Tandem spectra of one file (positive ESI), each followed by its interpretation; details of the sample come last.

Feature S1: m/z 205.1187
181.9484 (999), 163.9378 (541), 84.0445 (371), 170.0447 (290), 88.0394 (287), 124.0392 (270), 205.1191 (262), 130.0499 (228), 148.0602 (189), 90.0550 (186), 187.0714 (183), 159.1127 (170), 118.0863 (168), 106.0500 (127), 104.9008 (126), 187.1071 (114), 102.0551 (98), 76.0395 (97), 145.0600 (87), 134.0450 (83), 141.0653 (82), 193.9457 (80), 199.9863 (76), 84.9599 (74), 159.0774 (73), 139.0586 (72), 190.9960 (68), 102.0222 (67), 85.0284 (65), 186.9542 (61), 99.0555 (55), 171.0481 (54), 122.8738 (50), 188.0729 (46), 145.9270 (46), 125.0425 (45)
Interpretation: Neutral losses: H2O to 187.1071, CH2O2 to 159.1127. Composition C8H17N2O4+; not identified further. A better scan would help confirm this. Elutes at 0.8 min.

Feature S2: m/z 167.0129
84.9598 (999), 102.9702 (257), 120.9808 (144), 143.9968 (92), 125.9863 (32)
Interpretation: Reads as inorganic or metal-containing ion. Confidence 0.80. Elutes at 0.5 min.

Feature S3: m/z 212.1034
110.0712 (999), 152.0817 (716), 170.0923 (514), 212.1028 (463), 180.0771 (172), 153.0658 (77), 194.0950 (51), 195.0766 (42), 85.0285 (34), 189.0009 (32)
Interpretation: Neutral losses: CH4O to 180.0771, C2H2O to 170.0923, C2H4O2 to 152.0817. [M+H]+ of C9H13N3O3, probably methyl (2S)-2-acetamido-3-(1H-imidazol-5-yl)propanoate, COC(=O)C(Cc1cnc[nH]1)NC(C)=O. Confidence 0.71. Elutes at 0.7 min.
Structure candidates for C9H13N3O3 [M+H]+, most likely first: methyl (2S)-2-acetamido-3-(1H-imidazol-5-yl)propanoate, COC(=O)C(Cc1cnc[nH]1)NC(C)=O 0.71; none of these 0.29

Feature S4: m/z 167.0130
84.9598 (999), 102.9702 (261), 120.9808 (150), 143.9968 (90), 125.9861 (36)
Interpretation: Reads as inorganic or metal-containing ion. Confidence 0.80. Elutes at 0.6 min.

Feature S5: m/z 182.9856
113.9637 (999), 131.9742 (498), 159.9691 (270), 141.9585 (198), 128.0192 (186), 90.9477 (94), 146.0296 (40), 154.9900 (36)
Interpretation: Reads as iron adduct ion (FeC5H7N2O2+). A better scan would help confirm this. Confidence 0.92. Elutes at 0.8 min.

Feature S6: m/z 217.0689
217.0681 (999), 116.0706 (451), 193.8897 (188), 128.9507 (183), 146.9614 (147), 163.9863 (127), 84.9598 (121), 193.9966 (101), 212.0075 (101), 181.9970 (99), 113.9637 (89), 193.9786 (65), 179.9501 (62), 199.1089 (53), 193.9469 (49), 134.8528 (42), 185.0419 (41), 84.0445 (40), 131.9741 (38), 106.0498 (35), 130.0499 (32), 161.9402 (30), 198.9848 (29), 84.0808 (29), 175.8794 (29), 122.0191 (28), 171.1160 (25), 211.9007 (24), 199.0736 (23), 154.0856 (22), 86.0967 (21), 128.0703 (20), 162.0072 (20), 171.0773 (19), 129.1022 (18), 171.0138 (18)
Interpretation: By mass alone: 106.0498 C3H8NO3+, 84.0445 C4H6NO+. Elutes at 0.8 min.

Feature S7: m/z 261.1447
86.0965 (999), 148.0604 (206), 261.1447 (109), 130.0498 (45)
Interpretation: Likely Leu-Glu, CC(C)CC(N)C(=O)NC(CCC(=O)O)C(=O)O or a close isomer (C11H20N2O5, [M+H]+). Class: Carboxylic acids and derivatives. Confidence 0.88. Elutes at 1.0 min.
Structure candidates for C11H20N2O5 [M+H]+, most likely first: Leu-Glu, CC(C)CC(N)C(=O)NC(CCC(=O)O)C(=O)O 0.88; none of these 0.12

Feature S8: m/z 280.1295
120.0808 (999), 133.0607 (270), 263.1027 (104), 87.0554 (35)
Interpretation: Neutral losses: NH3 to 263.1027. Likely Phe-Asn, NC(=O)CC(NC(=O)C(N)Cc1ccccc1)C(=O)O or a close isomer (C13H17N3O4, [M+H]+). Confidence 0.71. Elutes at 1.2 min.
Structure candidates for C13H17N3O4 [M+H]+, most likely first: Phe-Asn, NC(=O)CC(NC(=O)C(N)Cc1ccccc1)C(=O)O 0.71; none of these 0.29

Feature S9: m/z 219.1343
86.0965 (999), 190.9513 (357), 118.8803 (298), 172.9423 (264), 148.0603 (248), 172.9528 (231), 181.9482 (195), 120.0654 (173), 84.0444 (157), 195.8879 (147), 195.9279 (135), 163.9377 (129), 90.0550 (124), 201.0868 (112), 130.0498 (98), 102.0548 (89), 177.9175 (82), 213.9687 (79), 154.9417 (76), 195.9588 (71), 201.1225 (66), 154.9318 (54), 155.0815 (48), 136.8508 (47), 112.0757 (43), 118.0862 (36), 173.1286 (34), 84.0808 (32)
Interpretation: Likely formula C9H18N2O4 ([M+H]+, ion C9H19N2O4+). Elutes at 0.7 min.

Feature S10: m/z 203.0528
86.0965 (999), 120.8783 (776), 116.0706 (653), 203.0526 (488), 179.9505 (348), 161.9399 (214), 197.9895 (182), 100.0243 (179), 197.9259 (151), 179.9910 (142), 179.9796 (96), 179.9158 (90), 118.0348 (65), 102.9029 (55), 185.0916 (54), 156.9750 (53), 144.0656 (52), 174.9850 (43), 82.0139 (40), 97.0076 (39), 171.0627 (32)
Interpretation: Unassigned. Elutes at 0.8 min.

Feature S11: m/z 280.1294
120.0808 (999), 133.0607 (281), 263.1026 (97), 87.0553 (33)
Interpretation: Likely Phe-Asn, NC(=O)CC(NC(=O)C(N)Cc1ccccc1)C(=O)O or a close isomer (C13H17N3O4, [M+H]+). Confidence 0.71. Elutes at 1.1 min.
Structure candidates for C13H17N3O4 [M+H]+, most likely first: Phe-Asn, NC(=O)CC(NC(=O)C(N)Cc1ccccc1)C(=O)O 0.71; none of these 0.29

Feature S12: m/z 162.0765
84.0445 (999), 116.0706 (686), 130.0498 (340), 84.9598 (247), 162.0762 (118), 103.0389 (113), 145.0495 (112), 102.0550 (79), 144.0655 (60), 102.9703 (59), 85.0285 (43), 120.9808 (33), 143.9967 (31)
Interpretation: Neutral losses: NH3 to 145.0495, CH4O to 130.0498, CH2O2 to 116.0706. [M+H]+ of C6H11NO4, probably Glutamic acid gamma methyl ester, COC(=O)CCC(N)C(=O)O. Confidence 0.84. Elutes at 0.8 min.
Structure candidates for C6H11NO4 [M+H]+, most likely first: Glutamic acid gamma methyl ester, COC(=O)CCC(N)C(=O)O 0.84; none of these 0.16

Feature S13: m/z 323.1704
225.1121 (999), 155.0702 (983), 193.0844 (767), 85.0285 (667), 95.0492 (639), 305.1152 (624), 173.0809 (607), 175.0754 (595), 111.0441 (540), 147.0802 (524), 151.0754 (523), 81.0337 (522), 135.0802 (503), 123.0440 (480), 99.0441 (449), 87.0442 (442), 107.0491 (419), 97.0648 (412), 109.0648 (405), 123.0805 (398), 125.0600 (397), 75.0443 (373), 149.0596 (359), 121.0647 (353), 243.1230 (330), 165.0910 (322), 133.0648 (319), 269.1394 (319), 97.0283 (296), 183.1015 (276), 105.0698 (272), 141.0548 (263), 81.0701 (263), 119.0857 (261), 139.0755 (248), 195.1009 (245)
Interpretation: Neutral losses: 3 H2O to 269.1394. By mass alone: 173.0809 C8H13O4+, 123.0440 C7H7O2+, 111.0441 C6H7O2+, 99.0441 C5H7O2+, 95.0492 C6H7O+, 87.0442 C4H7O2+, 85.0285 C4H5O2+, 81.0337 C5H5O+. Elutes at 1.3 min.

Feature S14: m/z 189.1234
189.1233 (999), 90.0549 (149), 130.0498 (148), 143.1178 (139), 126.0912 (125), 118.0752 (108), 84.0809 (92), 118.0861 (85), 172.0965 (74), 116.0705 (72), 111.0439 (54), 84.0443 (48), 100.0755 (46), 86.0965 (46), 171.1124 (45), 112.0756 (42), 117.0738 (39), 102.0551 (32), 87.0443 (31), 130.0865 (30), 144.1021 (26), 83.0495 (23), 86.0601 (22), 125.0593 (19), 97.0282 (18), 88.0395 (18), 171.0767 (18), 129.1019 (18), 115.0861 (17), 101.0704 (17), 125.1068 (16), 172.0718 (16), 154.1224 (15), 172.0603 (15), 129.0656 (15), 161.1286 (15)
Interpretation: Neutral losses: NH3 to 172.0965, H2O to 171.1124, CH2O2 to 143.1178, C3H9N to 130.0498. Likely formula C8H16N2O3 ([M+H]+, ion C8H17N2O3+). Confidence 0.85. Elutes at 0.9 min.

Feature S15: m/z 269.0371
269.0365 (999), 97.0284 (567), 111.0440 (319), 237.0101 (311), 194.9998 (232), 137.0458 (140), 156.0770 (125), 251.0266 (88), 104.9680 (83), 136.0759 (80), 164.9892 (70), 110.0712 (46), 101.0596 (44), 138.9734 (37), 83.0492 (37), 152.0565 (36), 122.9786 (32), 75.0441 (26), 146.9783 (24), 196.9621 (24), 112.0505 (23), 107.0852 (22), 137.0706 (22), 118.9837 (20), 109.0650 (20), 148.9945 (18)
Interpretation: Neutral losses: H2O to 251.0266, CH4O to 237.0101. Candidate ion formulas, none certain: C16H10ClO2+ (score 0.11, explains 53%). Elutes at 0.8 min.

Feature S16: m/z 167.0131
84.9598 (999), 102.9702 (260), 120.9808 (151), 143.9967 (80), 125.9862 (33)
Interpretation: Reads as inorganic or metal-containing ion. Confidence 0.80. Elutes at 0.8 min.

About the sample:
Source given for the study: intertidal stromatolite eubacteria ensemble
MS platform: Q Exactive
Setting: stromatolite barrage pool
Method: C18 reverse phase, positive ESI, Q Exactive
Material: pool water (dissolved organic matter)
Site: S7
Dataset: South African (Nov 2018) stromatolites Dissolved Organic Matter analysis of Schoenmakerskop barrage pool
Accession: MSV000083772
